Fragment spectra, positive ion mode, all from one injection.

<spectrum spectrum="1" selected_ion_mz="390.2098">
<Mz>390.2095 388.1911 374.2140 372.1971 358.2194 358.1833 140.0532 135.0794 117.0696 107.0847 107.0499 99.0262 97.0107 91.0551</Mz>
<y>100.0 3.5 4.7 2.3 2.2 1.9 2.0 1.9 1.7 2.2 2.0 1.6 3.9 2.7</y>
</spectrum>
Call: Ion formula probably C22H32NO3S+. Retention time: 3.2 min.
Peak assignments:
91.0551 C7H7+
97.0107 C5H5S+
99.0262 C5H7S+
107.0499 C7H7O+
107.0847 C8H11+
117.0696 C9H9+
135.0794 C9H11O+
140.0532 C7H10NS+
358.1833 C21H28NO2S+ (loss of CH4O)
372.1971 C22H30NO2S+ (loss of H2O)
390.2095 precursor

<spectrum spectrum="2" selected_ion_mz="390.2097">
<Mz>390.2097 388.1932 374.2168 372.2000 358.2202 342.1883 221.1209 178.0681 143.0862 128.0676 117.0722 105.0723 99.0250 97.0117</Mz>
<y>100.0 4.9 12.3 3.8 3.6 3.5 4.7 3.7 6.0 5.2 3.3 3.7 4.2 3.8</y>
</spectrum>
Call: Mass differences fit H2O to 372.2000. Low-mass fragments fit 143.0862 C11H11+. Retention time: 3.2 min.

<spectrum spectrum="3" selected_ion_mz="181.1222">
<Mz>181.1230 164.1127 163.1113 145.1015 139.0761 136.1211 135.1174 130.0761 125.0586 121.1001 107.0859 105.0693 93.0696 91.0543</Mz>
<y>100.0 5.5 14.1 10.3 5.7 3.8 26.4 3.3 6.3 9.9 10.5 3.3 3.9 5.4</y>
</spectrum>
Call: [M+H]+ of C11H16O2, probably Dihydroactinidiolide, CC1(C)CCCC2(C)OC(=O)C=C12. Retention time: 3.2 min.
Peak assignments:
91.0543 C7H7+ (loss of C4H10O2)
93.0696 C7H9+ (loss of C4H8O2)
105.0693 C8H9+ (loss of C3H8O2)
107.0859 C8H11+ (loss of C3H6O2)
121.1001 C9H13+ (loss of C2H4O2)
125.0586 C7H9O2+ (loss of C4H8)
135.1174 C10H15+ (loss of CH2O2)
139.0761 C8H11O2+ (loss of C3H6)
145.1015 C11H13+ (loss of 2 H2O)
163.1113 C11H15O+ (loss of H2O)
181.1230 precursor
Possible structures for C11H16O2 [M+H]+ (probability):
0.73 Dihydroactinidiolide, CC1(C)CCCC2(C)OC(=O)C=C12
0.06 3,6,6-trimethyl-4,5,7,7a-tetrahydro-1-benzofuran-2-one, CC1=C2CCC(C)(C)CC2OC1=O
0.05 3,4-dimethyl-1-oxaspiro[4.5]dec-3-en-2-one, CC1=C(C)C2(CCCCC2)OC1=O
0.16 something else

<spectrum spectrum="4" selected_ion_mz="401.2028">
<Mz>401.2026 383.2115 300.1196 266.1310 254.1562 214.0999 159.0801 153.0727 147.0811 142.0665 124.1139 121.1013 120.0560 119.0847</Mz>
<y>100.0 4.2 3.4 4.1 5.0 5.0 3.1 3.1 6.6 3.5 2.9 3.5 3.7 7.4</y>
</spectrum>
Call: Low-mass fragments fit 121.1013 C9H13+. Retention time: 3.3 min.

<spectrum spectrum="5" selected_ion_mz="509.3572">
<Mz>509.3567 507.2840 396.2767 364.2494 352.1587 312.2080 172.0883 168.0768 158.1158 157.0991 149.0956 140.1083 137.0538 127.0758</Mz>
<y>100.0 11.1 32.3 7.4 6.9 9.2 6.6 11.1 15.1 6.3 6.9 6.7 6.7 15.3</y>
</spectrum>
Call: Low-mass fragments fit 127.0758 C7H11O2+. Retention time: 3.3 min.

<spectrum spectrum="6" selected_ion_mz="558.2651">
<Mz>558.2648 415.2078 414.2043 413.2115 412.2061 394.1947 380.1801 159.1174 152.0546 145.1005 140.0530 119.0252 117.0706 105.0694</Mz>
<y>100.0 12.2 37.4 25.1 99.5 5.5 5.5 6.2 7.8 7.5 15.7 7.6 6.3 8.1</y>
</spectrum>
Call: Mass differences fit C6H10O4 to 412.2061. Low-mass fragments fit 159.1174 C12H15+, 145.1005 C11H13+, 117.0706 C9H9+, 105.0694 C8H9+. Retention time: 3.4 min.

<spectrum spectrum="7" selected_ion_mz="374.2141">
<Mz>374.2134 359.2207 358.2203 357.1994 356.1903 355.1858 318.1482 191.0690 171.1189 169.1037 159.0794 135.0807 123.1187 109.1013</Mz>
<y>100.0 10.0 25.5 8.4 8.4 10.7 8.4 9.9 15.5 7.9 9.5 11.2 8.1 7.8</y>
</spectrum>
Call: Low-mass fragments fit 135.0807 C9H11O+, 109.1013 C8H13+. Retention time: 3.4 min.

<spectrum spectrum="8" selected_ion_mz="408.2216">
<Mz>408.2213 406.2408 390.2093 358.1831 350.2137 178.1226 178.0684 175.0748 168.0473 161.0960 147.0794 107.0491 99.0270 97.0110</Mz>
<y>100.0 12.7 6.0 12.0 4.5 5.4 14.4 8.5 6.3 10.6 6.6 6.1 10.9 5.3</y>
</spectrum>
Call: Ion formula probably C22H34NO4S+. This scan alone may not settle the call. Retention time: 3.4 min.
Peak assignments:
97.0110 C5H5S+
99.0270 C5H7S+
107.0491 C7H7O+
147.0794 C10H11O+
161.0960 C11H13O+
168.0473 C8H10NOS+
175.0748 C11H11O2+
178.0684 C10H12NS+
178.1226 C11H16NO+
350.2137 C20H32NO2S+ (loss of C2H2O2)
358.1831 C21H28NO2S+ (loss of CH6O2)
390.2093 C22H32NO3S+ (loss of H2O)
408.2213 precursor

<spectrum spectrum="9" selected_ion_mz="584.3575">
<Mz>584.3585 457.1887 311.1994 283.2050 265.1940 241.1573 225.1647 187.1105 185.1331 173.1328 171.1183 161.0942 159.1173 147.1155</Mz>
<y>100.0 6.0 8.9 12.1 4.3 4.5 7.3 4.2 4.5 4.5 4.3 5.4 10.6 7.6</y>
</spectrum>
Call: Low-mass fragments fit 173.1328 C13H17+, 159.1173 C12H15+. Retention time: 3.4 min.

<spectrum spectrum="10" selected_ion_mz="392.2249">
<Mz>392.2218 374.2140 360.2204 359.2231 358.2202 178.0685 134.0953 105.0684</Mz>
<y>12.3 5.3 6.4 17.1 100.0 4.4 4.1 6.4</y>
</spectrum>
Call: Ion formula probably C25H30NO3+. This scan alone may not settle the call. Much of the strong signal is not assigned to this ion. Retention time: 3.4 min.

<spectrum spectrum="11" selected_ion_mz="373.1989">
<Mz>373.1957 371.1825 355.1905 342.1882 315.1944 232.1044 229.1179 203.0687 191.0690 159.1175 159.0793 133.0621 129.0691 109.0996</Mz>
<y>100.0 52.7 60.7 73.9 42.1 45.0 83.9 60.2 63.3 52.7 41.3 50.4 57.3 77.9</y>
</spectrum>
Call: Ion formula probably C20H30NaO5+. Retention time: 3.4 min.
Peak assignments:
129.0691 C10H9+
133.0621 C7H10NaO+
159.0793 C11H11O+
159.1175 C12H15+
203.0687 C10H12NaO3+ (loss of C10H18O2)
373.1957 precursor

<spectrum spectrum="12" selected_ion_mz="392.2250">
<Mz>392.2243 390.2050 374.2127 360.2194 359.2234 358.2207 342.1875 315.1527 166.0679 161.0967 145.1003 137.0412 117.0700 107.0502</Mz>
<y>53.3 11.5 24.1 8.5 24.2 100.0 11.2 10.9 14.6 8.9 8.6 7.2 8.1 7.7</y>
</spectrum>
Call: Mass differences fit H2O to 374.2127. Low-mass fragments fit 117.0700 C9H9+. Retention time: 3.4 min.

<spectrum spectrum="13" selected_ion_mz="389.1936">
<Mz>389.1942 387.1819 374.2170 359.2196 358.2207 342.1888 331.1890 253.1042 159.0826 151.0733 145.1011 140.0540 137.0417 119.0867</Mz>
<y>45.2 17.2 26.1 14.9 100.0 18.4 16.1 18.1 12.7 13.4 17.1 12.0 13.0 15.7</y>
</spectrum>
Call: Ion formula probably C20H30NaO6+. This scan alone may not settle the call. Much of the strong signal is not assigned to this ion. Retention time: 3.5 min.

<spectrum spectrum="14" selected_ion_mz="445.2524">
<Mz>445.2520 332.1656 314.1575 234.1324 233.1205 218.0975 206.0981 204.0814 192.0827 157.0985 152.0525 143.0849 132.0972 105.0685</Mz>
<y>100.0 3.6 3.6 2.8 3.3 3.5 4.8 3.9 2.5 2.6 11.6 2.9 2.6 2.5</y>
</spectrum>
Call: Low-mass fragments fit 143.0849 C11H11+. Retention time: 3.5 min.

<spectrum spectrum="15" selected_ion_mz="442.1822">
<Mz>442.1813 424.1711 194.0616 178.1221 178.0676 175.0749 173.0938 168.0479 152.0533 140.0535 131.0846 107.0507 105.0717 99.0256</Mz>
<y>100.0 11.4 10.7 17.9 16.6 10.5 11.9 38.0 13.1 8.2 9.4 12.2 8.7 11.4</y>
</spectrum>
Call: Mass differences fit H2O to 424.1711. Retention time: 3.6 min.

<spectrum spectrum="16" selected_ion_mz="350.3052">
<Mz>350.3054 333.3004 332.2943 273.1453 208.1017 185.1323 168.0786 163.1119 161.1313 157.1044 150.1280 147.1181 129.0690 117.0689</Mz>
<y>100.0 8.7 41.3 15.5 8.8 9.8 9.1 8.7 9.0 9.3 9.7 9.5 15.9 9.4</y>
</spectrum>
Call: Ion formula C22H40NO2+; adduct and structure open. Retention time: 3.6 min.

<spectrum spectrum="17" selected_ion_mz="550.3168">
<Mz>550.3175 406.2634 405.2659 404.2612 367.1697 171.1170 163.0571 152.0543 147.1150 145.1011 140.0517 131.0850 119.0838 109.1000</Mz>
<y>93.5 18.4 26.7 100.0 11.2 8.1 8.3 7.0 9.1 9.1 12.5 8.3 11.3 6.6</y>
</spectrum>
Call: Low-mass fragments fit 171.1170 C13H15+, 145.1011 C11H13+, 131.0850 C10H11+. Formula candidates: C28H49NNaO6S+ (score 0.11, explains 91%). Retention time: 3.6 min.

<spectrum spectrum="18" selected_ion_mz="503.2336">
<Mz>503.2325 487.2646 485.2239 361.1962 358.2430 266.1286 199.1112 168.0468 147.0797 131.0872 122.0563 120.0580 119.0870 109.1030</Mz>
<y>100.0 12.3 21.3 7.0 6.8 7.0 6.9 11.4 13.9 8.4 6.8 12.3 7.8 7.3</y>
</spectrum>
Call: Mass differences fit H2O to 485.2239. Retention time: 3.6 min.

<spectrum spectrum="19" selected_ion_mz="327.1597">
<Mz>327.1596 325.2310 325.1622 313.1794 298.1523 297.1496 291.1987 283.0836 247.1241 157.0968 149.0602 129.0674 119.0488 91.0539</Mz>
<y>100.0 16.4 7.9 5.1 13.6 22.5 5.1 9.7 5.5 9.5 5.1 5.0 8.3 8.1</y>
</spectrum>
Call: C20H23O4+; most likely C20H22O4 as [M+H]+. No structure assigned. Retention time: 3.7 min.

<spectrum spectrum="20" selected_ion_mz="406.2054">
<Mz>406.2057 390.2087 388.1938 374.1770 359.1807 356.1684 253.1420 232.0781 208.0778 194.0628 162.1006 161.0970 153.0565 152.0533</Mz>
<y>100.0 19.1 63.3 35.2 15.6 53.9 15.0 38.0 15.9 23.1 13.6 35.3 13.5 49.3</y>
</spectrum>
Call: Mass differences fit H2O to 388.1938, CH4O to 374.1770. Formula candidates: C22H32NO4S+ (score 0.61, explains 81%). If C22H32NO4S+: fragment formulas: 388.1938 C22H30NO3S+, 374.1770 C21H28NO3S+, 356.1684 C21H26NO2S+, 253.1420 C14H21O4+, 232.0781 C13H14NOS+, 208.0778 C11H14NOS+, 194.0628 C10H12NOS+, 161.0970 C11H13O+, 152.0533 C8H10NS+. Retention time: 3.7 min.

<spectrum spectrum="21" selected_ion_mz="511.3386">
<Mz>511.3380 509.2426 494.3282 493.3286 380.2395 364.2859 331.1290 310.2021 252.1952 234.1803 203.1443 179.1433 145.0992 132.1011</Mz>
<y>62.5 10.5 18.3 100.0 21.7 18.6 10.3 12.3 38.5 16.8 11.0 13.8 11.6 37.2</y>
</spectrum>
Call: Mass differences fit H2O to 493.3286. Retention time: 3.8 min.

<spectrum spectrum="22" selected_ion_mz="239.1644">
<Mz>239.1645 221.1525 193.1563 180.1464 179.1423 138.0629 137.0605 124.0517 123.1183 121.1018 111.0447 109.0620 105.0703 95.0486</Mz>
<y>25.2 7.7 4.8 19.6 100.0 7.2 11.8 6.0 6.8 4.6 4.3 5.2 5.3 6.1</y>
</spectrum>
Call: Ion formula probably C14H23O3+. Retention time: 3.8 min.
Peak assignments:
95.0486 C6H7O+ (loss of C8H16O2)
105.0703 C8H9+ (loss of C6H14O3)
111.0447 C6H7O2+ (loss of C8H16O)
121.1018 C9H13+ (loss of C5H10O3)
137.0605 C8H9O2+ (loss of C6H14O)
179.1423 C12H19O+ (loss of C2H4O2)
221.1525 C14H21O2+ (loss of H2O)
239.1645 precursor

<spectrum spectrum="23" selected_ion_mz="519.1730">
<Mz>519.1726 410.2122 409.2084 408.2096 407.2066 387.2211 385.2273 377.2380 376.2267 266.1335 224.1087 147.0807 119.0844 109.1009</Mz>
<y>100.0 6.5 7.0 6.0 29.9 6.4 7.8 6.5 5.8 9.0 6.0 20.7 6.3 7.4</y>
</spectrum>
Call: Low-mass fragments fit 109.1009 C8H13+. Retention time: 3.8 min.

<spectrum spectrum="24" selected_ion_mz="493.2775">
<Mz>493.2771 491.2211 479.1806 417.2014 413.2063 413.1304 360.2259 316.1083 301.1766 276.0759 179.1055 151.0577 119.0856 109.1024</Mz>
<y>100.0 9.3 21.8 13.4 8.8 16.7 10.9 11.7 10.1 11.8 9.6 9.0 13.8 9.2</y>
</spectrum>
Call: Ion formula probably C25H42NaO8+. This scan alone may not settle the call. Retention time: 3.8 min.

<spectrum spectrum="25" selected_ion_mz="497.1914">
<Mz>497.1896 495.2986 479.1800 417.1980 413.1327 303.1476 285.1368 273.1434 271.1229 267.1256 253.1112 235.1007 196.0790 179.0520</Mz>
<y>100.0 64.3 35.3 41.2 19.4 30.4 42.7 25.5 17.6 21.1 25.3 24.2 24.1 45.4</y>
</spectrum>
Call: Mass differences fit H2O to 479.1800. Retention time: 3.8 min.

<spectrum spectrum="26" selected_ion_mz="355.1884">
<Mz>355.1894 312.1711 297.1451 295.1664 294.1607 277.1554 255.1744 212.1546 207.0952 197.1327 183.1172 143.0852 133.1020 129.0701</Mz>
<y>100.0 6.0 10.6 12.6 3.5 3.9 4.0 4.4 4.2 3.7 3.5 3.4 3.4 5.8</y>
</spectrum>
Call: Ion formula probably C20H28NaO4+. Retention time: 3.9 min.
Peak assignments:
129.0701 C10H9+
133.1020 C10H13+
143.0852 C11H11+
183.1172 C14H15+ (loss of C6H13NaO4)
197.1327 C15H17+ (loss of C5H11NaO4)
255.1744 C18H23O+ (loss of C2H5NaO3)
277.1554 C18H22NaO+ (loss of C2H6O3)
295.1664 C18H24NaO2+ (loss of C2H4O2)
297.1451 C17H22NaO3+ (loss of C3H6O)
355.1894 precursor

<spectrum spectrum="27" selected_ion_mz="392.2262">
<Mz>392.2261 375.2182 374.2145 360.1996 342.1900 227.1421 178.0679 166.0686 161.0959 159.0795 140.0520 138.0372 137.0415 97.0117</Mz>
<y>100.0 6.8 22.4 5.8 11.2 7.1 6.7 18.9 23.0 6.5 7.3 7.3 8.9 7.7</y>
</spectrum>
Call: Ion formula probably C22H34NO3S+. Retention time: 3.9 min.
Peak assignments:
97.0117 C5H5S+
137.0415 C8H9S+
138.0372 C7H8NS+
140.0520 C7H10NS+
159.0795 C11H11O+
161.0959 C11H13O+
166.0686 C9H12NS+
178.0679 C10H12NS+
227.1421 C16H19O+ (loss of C6H15NO2S)
342.1900 C21H28NOS+ (loss of CH6O2)
360.1996 C21H30NO2S+ (loss of CH4O)
374.2145 C22H32NO2S+ (loss of H2O)
392.2261 precursor

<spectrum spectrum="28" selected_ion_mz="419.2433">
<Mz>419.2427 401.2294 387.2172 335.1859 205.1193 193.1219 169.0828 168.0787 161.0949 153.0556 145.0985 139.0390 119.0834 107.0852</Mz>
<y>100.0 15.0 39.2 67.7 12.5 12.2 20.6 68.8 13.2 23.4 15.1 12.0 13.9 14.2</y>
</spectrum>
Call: C24H35O6+; most likely C24H34O6 as [M+H]+. No structure assigned. Retention time: 3.9 min.
Peak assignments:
107.0852 C8H11+
139.0390 C7H7O3+
153.0556 C8H9O3+
168.0787 C9H12O3+•
193.1219 C12H17O2+
335.1859 C19H27O5+ (loss of C5H8O)
387.2172 C23H31O5+ (loss of CH4O)
401.2294 C24H33O5+ (loss of H2O)
419.2427 precursor
Possible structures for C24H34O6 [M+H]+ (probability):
0.49 Mexrenoic acid, COC(=O)C1CC2=CC(=O)CCC2(C)C2CCC3(C)C(CCC3(O)CCC(=O)O)C12
0.12 COc1cc(CC(C)C(C)Cc2cc(OC)c(OC)c(OC)c2)cc(OC)c1OC
0.04 COC1OC2CC13C(CCC1C3CCC3(C)C(C4=CC(=O)OC4)CCC13O)CC2O
0.35 something else

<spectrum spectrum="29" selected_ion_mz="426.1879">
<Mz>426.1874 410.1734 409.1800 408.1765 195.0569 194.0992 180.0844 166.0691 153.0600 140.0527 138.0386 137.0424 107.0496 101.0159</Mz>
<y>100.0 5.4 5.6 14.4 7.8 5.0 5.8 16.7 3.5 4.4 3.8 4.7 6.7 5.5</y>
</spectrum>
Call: Mass differences fit H2O to 408.1765. Low-mass fragments fit 107.0496 C7H7O+. Retention time: 4.0 min.

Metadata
Source: Cyanobacteria
Acquired on: maXis
Project: Cyanobacteria Plate 32 33 34
Tags: cyanobacterial extracts
